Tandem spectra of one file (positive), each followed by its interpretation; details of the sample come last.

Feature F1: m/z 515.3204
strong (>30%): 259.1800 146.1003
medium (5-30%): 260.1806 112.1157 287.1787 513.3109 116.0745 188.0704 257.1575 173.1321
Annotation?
Best ion formula, uncertain: C28H43N4O5+. RT 5.1 min.

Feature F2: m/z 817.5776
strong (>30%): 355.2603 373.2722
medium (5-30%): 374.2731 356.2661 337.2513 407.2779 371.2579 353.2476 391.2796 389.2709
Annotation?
Ion formula C48H81O10+; adduct and structure open. RT 5.4 min.

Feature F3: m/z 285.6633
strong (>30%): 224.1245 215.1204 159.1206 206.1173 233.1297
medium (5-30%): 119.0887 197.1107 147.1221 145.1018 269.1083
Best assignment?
No confident formula. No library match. RT 5.0 min.

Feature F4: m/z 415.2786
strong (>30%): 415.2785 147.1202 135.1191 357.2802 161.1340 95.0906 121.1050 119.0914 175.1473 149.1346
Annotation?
No confident formula. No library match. RT 5.8 min.

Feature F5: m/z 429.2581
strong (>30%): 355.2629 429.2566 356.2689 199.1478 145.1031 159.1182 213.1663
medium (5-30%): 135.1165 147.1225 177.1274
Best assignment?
Precursor loses C2H2O3 to 355.2629. By mass alone: 159.1182 C12H15+. No confident formula. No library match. RT 5.4 min.

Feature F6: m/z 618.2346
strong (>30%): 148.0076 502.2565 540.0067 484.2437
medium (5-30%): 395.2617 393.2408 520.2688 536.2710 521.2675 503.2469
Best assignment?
[M+Na]+ of C26H45NO10S2; a weak lead is 3-Sulfocholyltaurine, CC(CCC(=O)NCCS(=O)(=O)O)C1CCC2C3C(O)CC4CC(OS(=O)(=O)O)CCC4(C)C3CC(O)C12C or something close to it. RT 5.1 min.
Ranked candidates for C26H45NO10S2 [M+Na]+: 3-Sulfocholyltaurine, CC(CCC(=O)NCCS(=O)(=O)O)C1CCC2C3C(O)CC4CC(OS(=O)(=O)O)CCC4(C)C3CC(O)C12C 0.14; CC(CCC(=O)NCCS(=O)(=O)O)C1C(O)CC2C3C(O)CC4CC(OS(=O)(=O)O)CCC4(C)C3CCC21C (in silico) 0.08; CC(CCC(=O)NCCS(=O)(=O)O)C1CCC2C3C(OS(=O)(=O)O)CC4CC(O)CCC4(C)C3CC(O)C12C 0.05; none of these 0.73
Peak assignments: 148.0076: C4H6NO3S+; 484.2437: C21H42NO7S2+; 520.2688: C26H43NNaO6S+ loss of H2O4S

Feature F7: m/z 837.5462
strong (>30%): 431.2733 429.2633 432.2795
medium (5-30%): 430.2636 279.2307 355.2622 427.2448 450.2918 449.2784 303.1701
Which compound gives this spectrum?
Best ion formula, uncertain: C50H77O10+. RT 5.4 min.
Peak assignments: 279.2307: C18H31O2+; 355.2622: C24H35O2+; 427.2448: C33H31+; 429.2633: C26H37O5+; 430.2636: C33H34+•; 431.2733: C33H35+; 449.2784: C22H41O9+

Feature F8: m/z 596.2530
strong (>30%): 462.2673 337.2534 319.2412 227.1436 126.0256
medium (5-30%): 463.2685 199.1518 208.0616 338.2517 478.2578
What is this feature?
[M+H]+ of C26H45NO10S2; a weak lead is 3-Sulfocholyltaurine, CC(CCC(=O)NCCS(=O)(=O)O)C1CCC2C3C(O)CC4CC(OS(=O)(=O)O)CCC4(C)C3CC(O)C12C or something close to it. RT 5.1 min.
Ranked candidates for C26H45NO10S2 [M+H]+: 3-Sulfocholyltaurine, CC(CCC(=O)NCCS(=O)(=O)O)C1CCC2C3C(O)CC4CC(OS(=O)(=O)O)CCC4(C)C3CC(O)C12C 0.40; CC(CCC(=O)NCCS(=O)(=O)O)C1CCC2C3C(O)CC4CC(O)CCC4(C)C3CC(OS(=O)(=O)O)C12C (in silico) 0.06; CC(CCC(=O)NCCS(=O)(=O)O)C1CCC2C3C(OS(=O)(=O)O)CC4CC(O)CCC4(C)C3CC(O)C12C 0.05; none of these 0.49
Peak assignments: 199.1518: C12H23S+; 208.0616: C10H10NO4+; 227.1436: C16H19O+; 319.2412: C24H31+; 337.2534: C24H33O+; 462.2673: C22H40NO9+

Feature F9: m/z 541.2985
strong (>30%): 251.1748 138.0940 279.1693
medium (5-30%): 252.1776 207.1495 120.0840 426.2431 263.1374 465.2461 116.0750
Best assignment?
Ion C29H41N4O6+, likely [M+H]+ of C29H40N4O6; structure open. RT 5.1 min.
Peak assignments: 207.1495: C12H19N2O+; 251.1748: C14H23N2O2+; 279.1693: C15H23N2O3+

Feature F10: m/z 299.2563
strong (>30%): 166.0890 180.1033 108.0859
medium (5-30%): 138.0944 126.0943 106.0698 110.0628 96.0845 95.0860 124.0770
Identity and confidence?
By mass alone: 95.0860 C7H11+. No confident formula. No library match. RT 5.6 min.

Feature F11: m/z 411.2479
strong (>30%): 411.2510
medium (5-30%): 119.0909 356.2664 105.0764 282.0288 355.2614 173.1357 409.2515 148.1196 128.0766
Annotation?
Best ion formula, uncertain: C24H36NaO4+. A better scan would help confirm this. RT 6.0 min.

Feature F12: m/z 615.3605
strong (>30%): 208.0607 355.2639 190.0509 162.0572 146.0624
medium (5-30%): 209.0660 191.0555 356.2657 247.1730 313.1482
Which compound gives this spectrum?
Best ion formula, uncertain: C34H51N2O8+. RT 6.0 min.
Peak assignments: 190.0509: C10H8NO3+; 208.0607: C10H10NO4+; 355.2639: C24H35O2+

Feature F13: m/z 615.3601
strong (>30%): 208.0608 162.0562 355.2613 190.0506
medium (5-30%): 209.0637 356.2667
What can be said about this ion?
Best ion formula, uncertain: C34H51N2O8+. RT 6.1 min.
Peak assignments: 162.0562: C9H8NO2+; 190.0506: C10H8NO3+; 208.0608: C10H10NO4+

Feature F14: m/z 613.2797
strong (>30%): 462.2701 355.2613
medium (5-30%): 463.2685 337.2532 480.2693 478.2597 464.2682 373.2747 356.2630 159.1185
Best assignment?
Best ion formula, uncertain: C26H49N2O10S2+. RT 5.2 min.
Ranked candidates for C26H45NO10S2 [M+NH4]+: 3-Sulfocholyltaurine, CC(CCC(=O)NCCS(=O)(=O)O)C1CCC2C3C(O)CC4CC(OS(=O)(=O)O)CCC4(C)C3CC(O)C12C 0.20; none of these 0.80
Peak assignments: 373.2747: C24H37O3+

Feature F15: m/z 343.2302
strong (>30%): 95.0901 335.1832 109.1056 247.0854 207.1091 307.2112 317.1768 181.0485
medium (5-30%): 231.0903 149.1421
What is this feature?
Precursor loses 2 H2O to 307.2112. No confident formula. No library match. RT 6.1 min.

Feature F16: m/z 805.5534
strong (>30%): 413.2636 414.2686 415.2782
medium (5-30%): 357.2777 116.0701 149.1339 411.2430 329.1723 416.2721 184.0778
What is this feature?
By mass alone: 149.1339 C11H17+, 116.0701 C5H10NO2+. No confident formula. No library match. RT 5.7 min.

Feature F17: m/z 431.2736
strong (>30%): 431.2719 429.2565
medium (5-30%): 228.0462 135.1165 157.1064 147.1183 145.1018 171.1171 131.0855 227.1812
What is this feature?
By mass alone: 171.1171 C13H15+, 145.1018 C11H13+, 135.1165 C10H15+, 131.0855 C10H11+. No confident formula. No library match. RT 5.3 min.

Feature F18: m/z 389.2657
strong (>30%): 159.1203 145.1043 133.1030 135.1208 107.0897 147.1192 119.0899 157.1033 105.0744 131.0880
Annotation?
Ion formula C24H37O4+; adduct and structure open. A better scan would help confirm this. Some main peaks are unassigned, so the spectrum may be mixed. RT 5.4 min.

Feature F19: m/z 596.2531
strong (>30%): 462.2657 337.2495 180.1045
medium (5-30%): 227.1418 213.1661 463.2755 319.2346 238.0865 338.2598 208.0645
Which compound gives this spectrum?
[M+H]+ of C26H45NO10S2; a weak lead is 3-Sulfocholyltaurine, CC(CCC(=O)NCCS(=O)(=O)O)C1CCC2C3C(O)CC4CC(OS(=O)(=O)O)CCC4(C)C3CC(O)C12C or something close to it. Likely class: Steroids and steroid derivatives. RT 5.5 min.
Ranked candidates for C26H45NO10S2 [M+H]+: 3-Sulfocholyltaurine, CC(CCC(=O)NCCS(=O)(=O)O)C1CCC2C3C(O)CC4CC(OS(=O)(=O)O)CCC4(C)C3CC(O)C12C 0.35; CC(CCC(=O)NCCS(=O)(=O)O)C1CCC2C3C(OS(=O)(=O)O)CC4CC(O)CCC4(C)C3CC(O)C12C 0.05; CC(CCC(=O)NCCS(=O)(=O)O)C1CCC2C3C(O)CC4CC(O)CCC4(C)C3CC(OS(=O)(=O)O)C12C (in silico) 0.03; none of these 0.57
Peak assignments: 180.1045: C7H18NO2S+; 208.0645: C7H14NO4S+; 213.1661: C13H25S+; 227.1418: C16H19O+; 238.0865: C15H12NO2+; 338.2598: C24H34O+•; 463.2755: C23H43O7S+

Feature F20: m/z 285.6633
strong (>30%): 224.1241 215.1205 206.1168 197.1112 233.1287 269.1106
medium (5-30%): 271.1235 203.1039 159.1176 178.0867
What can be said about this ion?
No confident formula. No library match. RT 5.2 min.

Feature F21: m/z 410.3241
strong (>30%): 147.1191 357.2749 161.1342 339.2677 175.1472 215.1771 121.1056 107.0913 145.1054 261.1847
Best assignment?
Ion formula C24H44NO4+; adduct and structure open. Some main peaks are unassigned, so the spectrum may be mixed. RT 5.8 min.

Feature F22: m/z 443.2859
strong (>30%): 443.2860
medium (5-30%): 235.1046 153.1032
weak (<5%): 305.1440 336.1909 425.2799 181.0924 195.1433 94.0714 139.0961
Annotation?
Precursor loses H2O to 425.2799. By mass alone: 153.1032 C8H13N2O+. No confident formula. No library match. RT 5.8 min.

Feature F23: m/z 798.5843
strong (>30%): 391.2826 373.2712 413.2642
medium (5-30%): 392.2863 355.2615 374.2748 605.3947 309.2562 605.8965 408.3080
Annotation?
Best ion formula, uncertain: C48H80NO8+. Another ion of the same compound would help confirm this. RT 5.9 min.

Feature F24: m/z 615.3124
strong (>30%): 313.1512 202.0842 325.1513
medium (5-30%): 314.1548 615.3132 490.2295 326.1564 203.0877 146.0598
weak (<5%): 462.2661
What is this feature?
Likely Urobilinogen, CCC1=C(C)C(Cc2[nH]c(Cc3[nH]c(CC4NC(=O)C(C)=C4CC)c(C)c3CCC(=O)O)c(CCC(=O)O)c2C)NC1=O (C33H44N4O6, [M+Na]+). RT 5.6 min.
Ranked candidates for C33H44N4O6 [M+Na]+: Urobilinogen, CCC1=C(C)C(Cc2[nH]c(Cc3[nH]c(CC4NC(=O)C(C)=C4CC)c(C)c3CCC(=O)O)c(CCC(=O)O)c2C)NC1=O 0.71; CCC1=C(C)C(Cc2[nH]c(Cc3[nH]c(CC4NC(=O)C(CC)=C4C)c(C)c3CCC(=O)O)c(CCC(=O)O)c2C)NC1=O 0.08; none of these 0.21
Peak assignments: 146.0598: C9H8NO+; 202.0842: C10H13NNaO2+; 462.2661: C29H36NO4+; 490.2295: C26H33N3NaO5+; 615.3132: C33H44N4NaO6+ precursor

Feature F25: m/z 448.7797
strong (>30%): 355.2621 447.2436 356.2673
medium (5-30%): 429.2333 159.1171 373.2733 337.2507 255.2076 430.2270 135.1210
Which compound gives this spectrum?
By mass alone: 159.1171 C12H15+. No confident formula. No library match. RT 5.0 min.

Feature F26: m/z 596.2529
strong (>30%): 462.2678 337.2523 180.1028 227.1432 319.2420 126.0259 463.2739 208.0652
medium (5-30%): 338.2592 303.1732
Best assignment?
[M+H]+ of C26H45NO10S2; a weak lead is 3-Sulfocholyltaurine, CC(CCC(=O)NCCS(=O)(=O)O)C1CCC2C3C(O)CC4CC(OS(=O)(=O)O)CCC4(C)C3CC(O)C12C or something close to it. Likely class: Steroids and steroid derivatives. RT 5.4 min.
Ranked candidates for C26H45NO10S2 [M+H]+: 3-Sulfocholyltaurine, CC(CCC(=O)NCCS(=O)(=O)O)C1CCC2C3C(O)CC4CC(OS(=O)(=O)O)CCC4(C)C3CC(O)C12C 0.34; CC(CCC(=O)NCCS(=O)(=O)O)C1CCC2C3C(OS(=O)(=O)O)CC4CC(O)CCC4(C)C3CC(O)C12C 0.06; none of these 0.60
Peak assignments: 180.1028: C10H14NO2+; 208.0652: C7H14NO4S+; 227.1432: C16H19O+; 303.1732: C22H23O+; 319.2420: C24H31+; 337.2523: C24H33O+; 338.2592: C24H34O+•

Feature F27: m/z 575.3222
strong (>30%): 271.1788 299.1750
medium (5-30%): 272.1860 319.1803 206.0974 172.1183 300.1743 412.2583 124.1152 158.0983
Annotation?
By mass alone: 172.1183 C6H14N5O+. No confident formula. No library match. RT 6.0 min.

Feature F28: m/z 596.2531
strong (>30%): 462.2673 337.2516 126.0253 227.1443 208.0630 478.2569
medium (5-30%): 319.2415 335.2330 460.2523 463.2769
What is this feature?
Ion C26H46NO10S2+, likely [M+H]+ of C26H45NO10S2; structure open. RT 5.1 min.
Ranked candidates for C26H45NO10S2 [M+H]+: 3-Sulfocholyltaurine, CC(CCC(=O)NCCS(=O)(=O)O)C1CCC2C3C(O)CC4CC(OS(=O)(=O)O)CCC4(C)C3CC(O)C12C 0.22; CC(CCC(=O)NCCS(=O)(=O)O)C1CCC2C3C(OS(=O)(=O)O)CC4CC(O)CCC4(C)C3CC(O)C12C 0.09; CC(CCC(=O)NCCS(=O)(=O)O)C1CCC2C3C(OS(=O)(=O)O)C(O)C4CC(O)CCC4(C)C3CCC12C 0.04; none of these 0.65
Peak assignments: 208.0630: C7H14NO4S+; 227.1443: C16H19O+; 319.2415: C24H31+; 337.2516: C24H33O+; 462.2673: C22H40NO9+

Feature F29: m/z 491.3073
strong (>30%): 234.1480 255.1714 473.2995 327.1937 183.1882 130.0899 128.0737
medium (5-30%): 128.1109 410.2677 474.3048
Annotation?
Ion formula C27H43N2O6+; adduct and structure open. A better scan would help confirm this. RT 5.1 min.
Peak assignments: 234.1480: C14H20NO2+; 255.1714: C13H23N2O3+; 410.2677: C26H36NO3+ loss of CH7NO3; 473.2995: C27H41N2O5+ loss of H2O

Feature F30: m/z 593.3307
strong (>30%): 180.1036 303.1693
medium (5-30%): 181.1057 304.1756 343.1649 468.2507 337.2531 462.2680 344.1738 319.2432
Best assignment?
Ion C33H45N4O6+, likely [M+H]+ of C33H44N4O6; structure open. A better scan would help confirm this. RT 5.5 min.
Ranked candidates for C33H44N4O6 [M+H]+: Urobilinogen, CCC1=C(C)C(Cc2[nH]c(Cc3[nH]c(CC4NC(=O)C(C)=C4CC)c(C)c3CCC(=O)O)c(CCC(=O)O)c2C)NC1=O 0.38; CCC1=C(C)C(Cc2[nH]c(Cc3[nH]c(CC4NC(=O)C(CC)=C4C)c(C)c3CCC(=O)O)c(CCC(=O)O)c2C)NC1=O 0.03; CCC1=C(C)C(Cc2[nH]c(Cc3[nH]c(C=C4NC(=O)C(C)C4CC)c(C)c3CCC(=O)O)c(CCC(=O)O)c2C)NC1=O 0.03; none of these 0.56
Peak assignments: 180.1036: C10H14NO2+; 303.1693: C17H23N2O3+; 304.1756: C14H26NO6+; 319.2432: C24H31+; 337.2531: C24H33O+; 343.1649: C19H23N2O4+

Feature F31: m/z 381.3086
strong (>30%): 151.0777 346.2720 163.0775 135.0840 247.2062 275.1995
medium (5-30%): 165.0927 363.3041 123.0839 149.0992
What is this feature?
No confident formula. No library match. RT 5.4 min.

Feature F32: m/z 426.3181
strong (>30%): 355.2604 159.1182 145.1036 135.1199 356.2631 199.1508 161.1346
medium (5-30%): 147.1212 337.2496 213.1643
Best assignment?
Ion formula C24H44NO5+; adduct and structure open. A better scan would help confirm this. Some main peaks are unassigned, so the spectrum may be mixed. RT 5.2 min.

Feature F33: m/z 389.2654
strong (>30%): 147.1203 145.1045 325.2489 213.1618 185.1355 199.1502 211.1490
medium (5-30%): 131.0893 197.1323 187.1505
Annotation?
Ion formula C24H37O4+; adduct and structure open. A better scan would help confirm this. Some main peaks are unassigned, so the spectrum may be mixed. RT 6.0 min.

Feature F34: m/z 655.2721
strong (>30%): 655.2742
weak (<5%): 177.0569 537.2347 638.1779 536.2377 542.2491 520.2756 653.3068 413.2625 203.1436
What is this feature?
Best ion formula, uncertain: C36H39N4O8+. A better scan would help confirm this. RT 5.4 min.
Peak assignments: 177.0569: C13H7N+•; 203.1436: C14H19O+; 413.2625: C28H33N2O+; 520.2756: C34H36N2O3+•; 536.2377: C29H34N3O7+; 537.2347: C28H33N4O7+; 655.2742: C36H39N4O8+ precursor

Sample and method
Sample origin: Mus musculus
MS platform: maXis 4G
Study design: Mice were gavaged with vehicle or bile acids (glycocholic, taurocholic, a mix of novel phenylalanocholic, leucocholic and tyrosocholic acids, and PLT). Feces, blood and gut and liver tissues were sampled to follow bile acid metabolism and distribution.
Material: feces
Time: time point 2
Treatment: glycocholic acid gavage
Extract: methanol-water (7:3)
Study: Bile acids gavage experiment
